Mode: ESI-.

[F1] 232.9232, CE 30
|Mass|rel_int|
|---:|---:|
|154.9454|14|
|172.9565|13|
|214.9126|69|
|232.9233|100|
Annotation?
Reads as inorganic or metal-containing ion. This scan alone may not settle the call. (p = 0.78). Observed at 1.8 min.

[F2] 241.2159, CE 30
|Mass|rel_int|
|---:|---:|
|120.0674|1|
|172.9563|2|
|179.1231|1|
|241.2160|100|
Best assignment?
Tentative composition C15H29O2-. Observed at 1.8 min.

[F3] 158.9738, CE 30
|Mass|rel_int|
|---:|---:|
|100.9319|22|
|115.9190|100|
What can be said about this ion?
Reads as inorganic or metal-containing ion. (p = 0.80). Observed at 1.8 min.

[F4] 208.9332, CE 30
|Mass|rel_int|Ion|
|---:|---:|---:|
|154.9454|44||
|172.9566|100|C7H3Cl2O- (loss of HCl)|
|176.0576|21||
Best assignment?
Ion C7H4Cl3O-, likely [M-H]- of C7H5Cl3O; structure open. This scan alone may not settle the call. (p = 0.80). Observed at 1.8 min.

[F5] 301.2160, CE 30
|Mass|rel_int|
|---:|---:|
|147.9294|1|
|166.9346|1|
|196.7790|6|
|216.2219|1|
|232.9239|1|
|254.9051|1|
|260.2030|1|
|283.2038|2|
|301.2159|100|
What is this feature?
Tentative composition C20H29O2-. Observed at 1.8 min.

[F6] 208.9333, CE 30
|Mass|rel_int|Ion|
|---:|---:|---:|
|83.0792|26||
|89.0362|26||
|154.9458|42||
|172.9559|100|C7H3Cl2O- (loss of HCl)|
|203.1251|30||
What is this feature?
Ion C7H4Cl3O-, likely [M-H]- of C7H5Cl3O; structure open. (p = 0.77). Observed at 1.8 min.

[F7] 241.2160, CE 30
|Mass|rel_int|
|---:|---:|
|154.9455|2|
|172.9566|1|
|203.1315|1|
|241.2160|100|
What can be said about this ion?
Tentative composition C15H29O2-. Observed at 1.8 min.

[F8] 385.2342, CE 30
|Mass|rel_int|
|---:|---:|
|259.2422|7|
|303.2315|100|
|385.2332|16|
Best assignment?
Formula candidates: C24H33O4- 0.25. Observed at 1.8 min.

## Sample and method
Source: Homo sapiens
Acquired on: Thermo Q Exactive Plus Orbitrap
Study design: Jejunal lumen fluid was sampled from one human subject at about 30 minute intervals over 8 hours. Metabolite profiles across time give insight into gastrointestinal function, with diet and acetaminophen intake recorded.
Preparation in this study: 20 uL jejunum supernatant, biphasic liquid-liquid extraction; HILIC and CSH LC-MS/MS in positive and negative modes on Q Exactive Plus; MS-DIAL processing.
Method: CSH, negative mode
Time: time point 8
Material: jejunum lumen supernatant
Run details: factor: Time point 8
Title: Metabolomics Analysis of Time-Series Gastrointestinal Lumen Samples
